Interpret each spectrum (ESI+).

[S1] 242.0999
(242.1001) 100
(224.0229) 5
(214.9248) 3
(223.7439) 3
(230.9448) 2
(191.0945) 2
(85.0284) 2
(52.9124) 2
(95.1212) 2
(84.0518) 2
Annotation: The ion is C9H17NNaO5+. Another ion of the same compound would help confirm this. Observed at 4.7 min.

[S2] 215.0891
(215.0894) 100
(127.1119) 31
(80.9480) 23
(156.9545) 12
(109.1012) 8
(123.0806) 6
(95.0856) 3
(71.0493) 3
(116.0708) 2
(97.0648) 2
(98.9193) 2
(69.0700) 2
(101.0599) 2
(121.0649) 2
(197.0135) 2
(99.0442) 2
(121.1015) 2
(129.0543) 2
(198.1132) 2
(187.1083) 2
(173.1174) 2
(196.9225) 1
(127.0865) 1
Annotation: Ion formula probably C8H16NaO5+. This spectrum alone may not be enough to confirm it. Observed at 4.7 min.
Fragment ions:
- 69.0700 C5H9+
- 71.0493 C4H7O+
- 95.0856 C7H11+
- 97.0648 C6H9O+
- 99.0442 C5H7O2+
- 101.0599 C5H9O2+
- 121.0649 C8H9O+ (H7NaO4 lost)
- 123.0806 C8H11O+ (H5NaO4 lost)
- 129.0543 C6H9O3+ (C2H7NaO2 lost)
- 215.0894 precursor

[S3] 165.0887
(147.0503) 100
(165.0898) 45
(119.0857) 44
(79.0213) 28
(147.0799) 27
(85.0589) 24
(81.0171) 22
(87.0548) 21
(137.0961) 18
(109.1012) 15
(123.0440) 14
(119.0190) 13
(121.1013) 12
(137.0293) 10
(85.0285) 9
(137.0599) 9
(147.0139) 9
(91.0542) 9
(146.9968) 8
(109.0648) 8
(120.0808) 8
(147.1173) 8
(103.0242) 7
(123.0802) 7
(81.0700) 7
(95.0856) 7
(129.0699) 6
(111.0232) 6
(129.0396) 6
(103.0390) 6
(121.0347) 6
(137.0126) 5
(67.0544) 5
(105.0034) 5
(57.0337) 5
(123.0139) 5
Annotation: Low-mass fragments fit 123.0802 C8H11O+, 120.0808 C8H10N+, 109.1012 C8H13+, 109.0648 C7H9O+, 103.0390 C4H7O3+, 95.0856 C7H11+, 91.0542 C7H7+, 85.0285 C4H5O2+, 81.0700 C6H9+, 67.0544 C5H7+, 57.0337 C3H5O+. Formula: undetermined. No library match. Observed at 4.7 min.

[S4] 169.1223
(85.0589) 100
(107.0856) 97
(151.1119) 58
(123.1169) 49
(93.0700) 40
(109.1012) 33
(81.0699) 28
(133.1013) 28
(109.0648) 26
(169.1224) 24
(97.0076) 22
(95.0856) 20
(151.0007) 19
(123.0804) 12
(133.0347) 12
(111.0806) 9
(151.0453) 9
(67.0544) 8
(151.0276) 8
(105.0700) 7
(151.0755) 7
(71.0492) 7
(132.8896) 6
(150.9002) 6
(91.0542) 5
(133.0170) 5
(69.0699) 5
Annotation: C10H17O2+; most likely C10H16O2 as [M+H]+. No structure assigned. Observed at 4.7 min.
Fragment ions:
- 67.0544 C5H7+
- 69.0699 C5H9+
- 71.0492 C4H7O+ (C6H10O lost)
- 81.0699 C6H9+ (C4H8O2 lost)
- 91.0542 C7H7+ (C3H10O2 lost)
- 93.0700 C7H9+ (C3H8O2 lost)
- 95.0856 C7H11+ (C3H6O2 lost)
- 105.0700 C8H9+ (C2H8O2 lost)
- 107.0856 C8H11+ (C2H6O2 lost)
- 109.0648 C7H9O+ (C3H8O lost)
- 109.1012 C8H13+ (C2H4O2 lost)
- 111.0806 C7H11O+ (C3H6O lost)
- 123.0804 C8H11O+ (C2H6O lost)
- 123.1169 C9H15+ (CH2O2 lost)
- 133.1013 C10H13+ (2 H2O lost)
- 151.1119 C10H15O+ (H2O lost)
- 169.1224 precursor

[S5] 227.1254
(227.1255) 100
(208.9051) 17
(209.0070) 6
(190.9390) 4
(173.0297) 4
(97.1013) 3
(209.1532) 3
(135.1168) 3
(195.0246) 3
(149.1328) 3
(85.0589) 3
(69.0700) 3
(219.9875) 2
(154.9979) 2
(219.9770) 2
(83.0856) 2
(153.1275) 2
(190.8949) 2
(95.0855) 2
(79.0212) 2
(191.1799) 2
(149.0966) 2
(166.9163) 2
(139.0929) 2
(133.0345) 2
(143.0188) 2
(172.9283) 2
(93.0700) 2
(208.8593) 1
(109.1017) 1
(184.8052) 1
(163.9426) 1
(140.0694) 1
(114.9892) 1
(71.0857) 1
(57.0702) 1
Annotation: Ion formula probably C10H20NaO4+. A better scan would help confirm this. Observed at 4.7 min.

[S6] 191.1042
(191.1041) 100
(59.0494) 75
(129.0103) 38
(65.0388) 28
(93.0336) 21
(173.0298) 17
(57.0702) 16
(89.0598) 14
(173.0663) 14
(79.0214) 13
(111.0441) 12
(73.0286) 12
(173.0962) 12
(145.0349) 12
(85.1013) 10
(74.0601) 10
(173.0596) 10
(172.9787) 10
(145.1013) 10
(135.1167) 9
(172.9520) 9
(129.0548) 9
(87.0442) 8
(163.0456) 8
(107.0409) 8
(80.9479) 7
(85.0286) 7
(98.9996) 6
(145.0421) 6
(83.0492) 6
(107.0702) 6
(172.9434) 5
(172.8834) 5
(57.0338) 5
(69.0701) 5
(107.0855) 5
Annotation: Ion formula probably C10H16NaO2+. Observed at 4.7 min.
Fragment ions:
- 57.0338 C3H5O+
- 57.0702 C4H9+
- 59.0494 C3H7O+
- 65.0388 C5H5+
- 69.0701 C5H9+
- 73.0286 C3H5O2+
- 83.0492 C5H7O+
- 85.0286 C4H5O2+
- 85.1013 C6H13+
- 87.0442 C4H7O2+
- 93.0336 C6H5O+ (C4H11NaO lost)
- 107.0855 C8H11+ (C2H5NaO2 lost)
- 111.0441 C6H7O2+ (C4H9Na lost)
- 191.1041 precursor

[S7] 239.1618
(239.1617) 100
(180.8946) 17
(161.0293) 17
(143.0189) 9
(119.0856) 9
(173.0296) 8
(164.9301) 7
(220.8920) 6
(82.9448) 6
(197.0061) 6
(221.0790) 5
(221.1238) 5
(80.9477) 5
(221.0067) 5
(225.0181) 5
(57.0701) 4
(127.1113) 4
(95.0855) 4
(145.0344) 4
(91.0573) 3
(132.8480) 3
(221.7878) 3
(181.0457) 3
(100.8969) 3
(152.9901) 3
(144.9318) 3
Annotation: Ion formula probably C12H24NaO3+. Another ion of the same compound would help confirm this. Observed at 4.8 min.

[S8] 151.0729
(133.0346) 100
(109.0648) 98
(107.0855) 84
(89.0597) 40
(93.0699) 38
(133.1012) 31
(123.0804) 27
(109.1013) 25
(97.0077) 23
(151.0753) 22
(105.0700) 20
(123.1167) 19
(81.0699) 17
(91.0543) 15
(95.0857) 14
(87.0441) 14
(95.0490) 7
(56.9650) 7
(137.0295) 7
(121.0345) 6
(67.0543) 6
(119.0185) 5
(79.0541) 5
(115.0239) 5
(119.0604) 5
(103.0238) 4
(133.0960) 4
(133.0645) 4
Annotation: The ion is C9H11O2+. Observed at 4.8 min.
Fragment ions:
- 67.0543 C5H7+ (C4H4O2 lost)
- 79.0541 C6H7+ (C3H4O2 lost)
- 81.0699 C6H9+ (C3H2O2 lost)
- 87.0441 C4H7O2+ (C5H4 lost)
- 91.0543 C7H7+ (C2H4O2 lost)
- 93.0699 C7H9+ (C2H2O2 lost)
- 95.0490 C6H7O+ (C3H4O lost)
- 95.0857 C7H11+ (C2O2 lost)
- 105.0700 C8H9+ (CH2O2 lost)
- 107.0855 C8H11+ (CO2 lost)
- 109.0648 C7H9O+ (C2H2O lost)
- 123.0804 C8H11O+ (CO lost)
- 133.0645 C9H9O+ (H2O lost)
- 151.0753 precursor

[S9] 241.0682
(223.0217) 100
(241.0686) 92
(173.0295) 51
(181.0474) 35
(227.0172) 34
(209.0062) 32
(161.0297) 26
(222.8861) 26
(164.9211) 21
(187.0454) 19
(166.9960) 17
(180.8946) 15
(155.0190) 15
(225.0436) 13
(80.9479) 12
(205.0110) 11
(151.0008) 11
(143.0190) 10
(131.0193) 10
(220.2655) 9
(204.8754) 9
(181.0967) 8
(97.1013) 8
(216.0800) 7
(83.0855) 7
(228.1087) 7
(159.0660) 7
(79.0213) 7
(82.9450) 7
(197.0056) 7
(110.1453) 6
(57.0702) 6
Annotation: The ion is C9H14NaO6+. Observed at 4.8 min.

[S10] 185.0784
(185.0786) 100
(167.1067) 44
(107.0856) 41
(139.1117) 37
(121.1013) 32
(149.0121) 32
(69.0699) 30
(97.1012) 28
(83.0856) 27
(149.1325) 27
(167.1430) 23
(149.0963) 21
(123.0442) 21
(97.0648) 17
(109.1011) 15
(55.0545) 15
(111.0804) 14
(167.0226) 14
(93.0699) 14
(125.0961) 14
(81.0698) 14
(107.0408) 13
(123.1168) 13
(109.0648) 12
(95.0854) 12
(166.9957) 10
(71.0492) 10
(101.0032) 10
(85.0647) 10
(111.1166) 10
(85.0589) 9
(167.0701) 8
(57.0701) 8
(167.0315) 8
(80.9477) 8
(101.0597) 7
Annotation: Ion formula probably C7H14NaO4+. Observed at 4.8 min.

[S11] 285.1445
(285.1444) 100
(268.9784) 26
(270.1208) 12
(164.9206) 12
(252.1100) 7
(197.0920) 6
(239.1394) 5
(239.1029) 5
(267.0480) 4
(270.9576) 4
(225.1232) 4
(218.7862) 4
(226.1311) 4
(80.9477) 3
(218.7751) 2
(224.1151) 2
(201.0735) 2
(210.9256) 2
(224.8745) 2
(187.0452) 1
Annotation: Ion formula probably C13H21N2O5+. Observed at 4.8 min.

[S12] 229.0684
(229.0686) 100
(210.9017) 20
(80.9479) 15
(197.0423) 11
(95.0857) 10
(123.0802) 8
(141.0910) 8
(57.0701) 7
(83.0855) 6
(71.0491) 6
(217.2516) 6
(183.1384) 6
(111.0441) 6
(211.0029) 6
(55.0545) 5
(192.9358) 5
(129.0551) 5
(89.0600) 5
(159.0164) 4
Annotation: Ion formula probably C8H14NaO6+. Observed at 4.8 min.
Fragment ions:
- 55.0545 C4H7+
- 57.0701 C4H9+
- 71.0491 C4H7O+
- 83.0855 C6H11+
- 89.0600 C4H9O2+
- 111.0441 C6H7O2+
- 129.0551 C6H9O3+
- 197.0423 C7H10NaO5+ (CH4O lost)
- 229.0686 precursor

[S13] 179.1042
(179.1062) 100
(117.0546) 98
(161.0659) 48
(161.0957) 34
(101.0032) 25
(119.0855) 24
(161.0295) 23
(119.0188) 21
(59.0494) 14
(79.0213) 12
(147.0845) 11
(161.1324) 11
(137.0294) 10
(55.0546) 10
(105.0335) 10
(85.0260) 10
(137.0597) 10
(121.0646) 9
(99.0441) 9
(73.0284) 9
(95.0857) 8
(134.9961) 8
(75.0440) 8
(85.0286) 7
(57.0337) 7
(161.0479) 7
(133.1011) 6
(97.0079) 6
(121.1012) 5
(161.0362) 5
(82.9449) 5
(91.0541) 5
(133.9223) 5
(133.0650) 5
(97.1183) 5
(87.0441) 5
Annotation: C11H15O2+; most likely C11H14O2 as [M+H]+. No structure assigned. Observed at 4.8 min.

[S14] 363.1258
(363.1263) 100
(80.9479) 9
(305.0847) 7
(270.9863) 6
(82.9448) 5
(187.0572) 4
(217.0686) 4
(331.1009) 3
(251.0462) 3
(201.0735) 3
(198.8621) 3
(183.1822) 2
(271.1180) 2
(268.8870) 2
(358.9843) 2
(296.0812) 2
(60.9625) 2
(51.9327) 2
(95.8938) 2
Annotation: C13H24NaO10+; most likely C13H24O10 as [M+Na]+. No structure assigned. Observed at 4.8 min.

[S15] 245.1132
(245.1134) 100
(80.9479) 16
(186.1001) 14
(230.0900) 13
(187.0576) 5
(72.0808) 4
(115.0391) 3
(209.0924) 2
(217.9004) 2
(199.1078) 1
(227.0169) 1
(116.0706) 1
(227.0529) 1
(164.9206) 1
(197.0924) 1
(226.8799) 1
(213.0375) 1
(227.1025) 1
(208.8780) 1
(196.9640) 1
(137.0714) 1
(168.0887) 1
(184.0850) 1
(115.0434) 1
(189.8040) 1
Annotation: The ion is C10H17N2O5+. Observed at 4.8 min.
Fragment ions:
- 72.0808 C4H10N+
- 115.0391 C5H7O3+
- 116.0706 C5H10NO2+
- 137.0714 C7H9N2O+
- 197.0924 C9H13N2O3+ (CH4O2 lost)
- 199.1078 C9H15N2O3+ (CH2O2 lost)
- 209.0924 C10H13N2O3+ (2 H2O lost)
- 227.1025 C10H15N2O4+ (H2O lost)
- 230.0900 C9H14N2O5+•
- 245.1134 precursor

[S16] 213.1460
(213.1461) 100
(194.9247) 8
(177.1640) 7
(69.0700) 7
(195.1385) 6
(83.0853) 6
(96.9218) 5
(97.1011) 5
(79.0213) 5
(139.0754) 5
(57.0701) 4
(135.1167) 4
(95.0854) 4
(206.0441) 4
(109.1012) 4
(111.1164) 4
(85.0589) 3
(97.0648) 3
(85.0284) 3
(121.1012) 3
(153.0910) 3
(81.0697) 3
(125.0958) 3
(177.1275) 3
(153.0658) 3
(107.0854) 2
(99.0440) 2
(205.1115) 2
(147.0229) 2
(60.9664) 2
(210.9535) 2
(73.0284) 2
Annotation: The ion is C10H22NaO3+. Another ion of the same compound would help confirm this. Observed at 4.8 min.

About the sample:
Source given for the study: environmental samples
Material: algae extract 5% in marine DOM
Method: laboratory 24
Extract: PPL solid-phase extraction
Dataset: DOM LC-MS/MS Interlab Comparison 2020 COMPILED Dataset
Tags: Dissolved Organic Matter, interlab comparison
